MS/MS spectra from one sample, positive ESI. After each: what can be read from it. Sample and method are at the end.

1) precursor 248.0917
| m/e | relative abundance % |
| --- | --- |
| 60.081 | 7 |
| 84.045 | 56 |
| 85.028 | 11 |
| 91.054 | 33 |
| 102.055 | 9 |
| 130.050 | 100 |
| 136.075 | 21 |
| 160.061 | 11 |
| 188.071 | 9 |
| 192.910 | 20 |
[M+H-H2O]+ of C13H15NO5; a weak lead is N-Phenylacetylglutamic acid, O=C(O)CCC(NC(=O)Cc1ccccc1)C(=O)O or something close to it. Confidence 0.60. RT 1.8 min.
Peak assignments: m/z 84.045 C4H6NO+ | m/z 85.028 C4H5O2+ | m/z 91.054 C7H7+ | m/z 102.055 C4H8NO2+ | m/z 130.050 C5H8NO3+ | m/z 136.075 C8H10NO+ | m/z 160.061 C6H10NO4+ loss of C7H4 | m/z 188.071 C11H10NO2+ loss of C2H4O2
Chance of each structure for C13H15NO5 [M+H-H2O]+: N-Phenylacetylglutamic acid, O=C(O)CCC(NC(=O)Cc1ccccc1)C(=O)O 0.43 | other 0.57

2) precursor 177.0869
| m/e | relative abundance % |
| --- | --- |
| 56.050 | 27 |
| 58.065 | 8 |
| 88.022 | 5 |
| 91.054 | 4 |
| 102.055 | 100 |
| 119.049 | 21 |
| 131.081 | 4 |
Likely Ethylenediaminediacetic acid, O=C(O)CNCCNCC(=O)O (C6H12N2O4, [M+H]+). Class: Carboxylic acids and derivatives. Confidence 0.71. RT 1.9 min.
Peak assignments: m/z 56.050 C3H6N+ | m/z 58.065 C3H8N+ | m/z 102.055 C4H8NO2+ from *CCNCC(=O)O | m/z 131.081 C5H11N2O2+ loss of CH2O2
Chance of each structure for C6H12N2O4 [M+H]+: Ethylenediaminediacetic acid, O=C(O)CNCCNCC(=O)O 0.71 | 2-[2-aminoethyl(carboxymethyl)amino]acetic acid, NCCN(CC(=O)O)CC(=O)O 0.11 | other 0.18

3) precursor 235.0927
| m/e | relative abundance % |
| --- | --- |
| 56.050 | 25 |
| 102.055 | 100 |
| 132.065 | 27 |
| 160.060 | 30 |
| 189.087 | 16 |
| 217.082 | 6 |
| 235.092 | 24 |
Likely Ethylenediaminetriacetic acid, O=C(O)CNCCN(CC(=O)O)CC(=O)O (C8H14N2O6, [M+H]+). Confidence 0.71. RT 1.9 min.
Peak assignments: m/z 56.050 C3H6N+ | m/z 102.055 C4H8NO2+ from *CCNCC(=O)O | m/z 132.065 C5H10NO3+ | m/z 160.060 C6H10NO4+ from *CCN(CC(=O)O)CC(=O)O | m/z 189.087 C7H13N2O4+ loss of CH2O2 | m/z 217.082 C8H13N2O5+ loss of H2O | m/z 235.092 C8H15N2O6+ precursor
Chance of each structure for C8H14N2O6 [M+H]+: Ethylenediaminetriacetic acid, O=C(O)CNCCN(CC(=O)O)CC(=O)O 0.71 | other 0.29

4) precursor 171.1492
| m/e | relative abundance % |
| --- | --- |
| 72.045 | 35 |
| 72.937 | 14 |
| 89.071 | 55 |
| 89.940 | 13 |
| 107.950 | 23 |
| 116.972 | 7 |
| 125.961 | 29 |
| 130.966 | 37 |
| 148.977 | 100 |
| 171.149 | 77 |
Tentative composition C9H19N2O+. Some main peaks are unassigned, so the spectrum may be mixed. RT 1.9 min.

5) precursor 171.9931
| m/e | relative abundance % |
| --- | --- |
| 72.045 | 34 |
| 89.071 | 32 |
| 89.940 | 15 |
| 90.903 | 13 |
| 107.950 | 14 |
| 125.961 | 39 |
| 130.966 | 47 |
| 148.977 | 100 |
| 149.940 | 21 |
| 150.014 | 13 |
Likely inorganic or metal-containing ion. Confidence 0.80. RT 2.0 min.

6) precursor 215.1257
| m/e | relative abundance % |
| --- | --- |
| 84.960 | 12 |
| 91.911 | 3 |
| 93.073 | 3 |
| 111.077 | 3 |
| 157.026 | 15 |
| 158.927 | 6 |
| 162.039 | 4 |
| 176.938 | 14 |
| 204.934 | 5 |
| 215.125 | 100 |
Likely inorganic or metal-containing ion. A better scan would help confirm this. Confidence 0.78. RT 2.0 min.

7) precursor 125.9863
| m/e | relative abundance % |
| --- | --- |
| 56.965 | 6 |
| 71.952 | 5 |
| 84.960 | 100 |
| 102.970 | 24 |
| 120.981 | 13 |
Probably not a sample metabolite as such: calcium adduct ion, CaC3H4NO2+. Confidence 0.65. RT 2.1 min.

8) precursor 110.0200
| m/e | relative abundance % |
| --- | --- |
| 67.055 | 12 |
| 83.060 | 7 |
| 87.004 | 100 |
Probably not a sample metabolite as such: magnesium adduct ion, MgC2H4N3O+. A better scan would help confirm this. Confidence 0.90. RT 2.1 min.

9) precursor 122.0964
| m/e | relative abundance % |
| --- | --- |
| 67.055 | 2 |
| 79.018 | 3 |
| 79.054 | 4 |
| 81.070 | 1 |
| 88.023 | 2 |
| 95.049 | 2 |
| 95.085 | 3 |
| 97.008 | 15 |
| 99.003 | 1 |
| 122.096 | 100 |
Ion formula C8H12N+; adduct and structure open. RT 2.1 min.

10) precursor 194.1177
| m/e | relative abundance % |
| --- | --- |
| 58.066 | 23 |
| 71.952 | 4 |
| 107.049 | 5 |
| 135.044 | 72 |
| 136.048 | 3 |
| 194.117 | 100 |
[M]+ of C11H16NO2; a weak lead is (4-carboxyphenyl)methyl-trimethylazanium, C[N+](C)(C)Cc1ccc(C(=O)O)cc1 or something close to it. Confidence 0.52. RT 2.1 min.
Peak assignments: m/z 58.066 C3H8N+ | m/z 107.049 C7H7O+ loss of C4H9NO | m/z 135.044 C8H7O2+ loss of C3H9N | m/z 194.117 C11H16NO2+ precursor
Chance of each structure for C11H16NO2 [M]+: (4-carboxyphenyl)methyl-trimethylazanium, C[N+](C)(C)Cc1ccc(C(=O)O)cc1 0.39 | (3-carboxyphenyl)methyl-trimethylazanium, C[N+](C)(C)Cc1cccc(C(=O)O)c1 0.06 | other 0.55

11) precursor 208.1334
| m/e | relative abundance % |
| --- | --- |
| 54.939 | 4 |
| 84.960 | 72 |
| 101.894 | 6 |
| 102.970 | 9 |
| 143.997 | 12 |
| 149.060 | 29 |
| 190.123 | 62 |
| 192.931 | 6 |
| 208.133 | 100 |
Ion formula C12H18NO2+; adduct and structure open. A better scan would help confirm this. RT 2.2 min.

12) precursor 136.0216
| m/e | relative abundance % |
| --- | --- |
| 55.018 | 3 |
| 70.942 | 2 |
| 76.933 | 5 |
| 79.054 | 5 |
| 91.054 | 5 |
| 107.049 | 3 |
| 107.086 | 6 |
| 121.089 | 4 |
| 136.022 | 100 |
Likely inorganic or metal-containing ion. A better scan would help confirm this. Confidence 0.78. RT 2.2 min.

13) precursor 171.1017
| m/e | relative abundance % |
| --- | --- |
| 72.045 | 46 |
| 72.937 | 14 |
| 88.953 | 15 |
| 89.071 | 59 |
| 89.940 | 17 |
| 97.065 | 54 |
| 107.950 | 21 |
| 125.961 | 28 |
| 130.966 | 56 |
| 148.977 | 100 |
Ion formula C9H15O3+; adduct and structure open. A better scan would help confirm this. Some main peaks are unassigned, so the spectrum may be mixed. RT 2.2 min.

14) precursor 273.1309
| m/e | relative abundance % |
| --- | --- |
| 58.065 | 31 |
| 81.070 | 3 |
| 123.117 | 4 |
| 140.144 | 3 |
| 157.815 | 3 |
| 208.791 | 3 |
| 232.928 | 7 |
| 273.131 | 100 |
Likely inorganic or metal-containing ion. A better scan would help confirm this. Confidence 0.78. RT 2.3 min.

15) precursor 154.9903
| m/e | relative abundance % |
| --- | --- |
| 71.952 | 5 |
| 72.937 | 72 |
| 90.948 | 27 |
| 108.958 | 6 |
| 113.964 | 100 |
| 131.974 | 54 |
Likely inorganic or metal-containing ion. Confidence 0.80. RT 2.3 min.

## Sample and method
Organism or sample type: Homo sapiens
Mass spectrometer: Q Exactive
Preparation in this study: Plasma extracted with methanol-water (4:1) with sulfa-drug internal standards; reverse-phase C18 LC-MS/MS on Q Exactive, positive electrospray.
Material: blood plasma
Extract: methanol-water (4:1)
Clinical group: sleep deprivation
Time: Visit1
Method: C18 positive mode Q Exactive
Sampling clock time: 23:15
Dataset: ONR Primary - Human-Plasma
Accession: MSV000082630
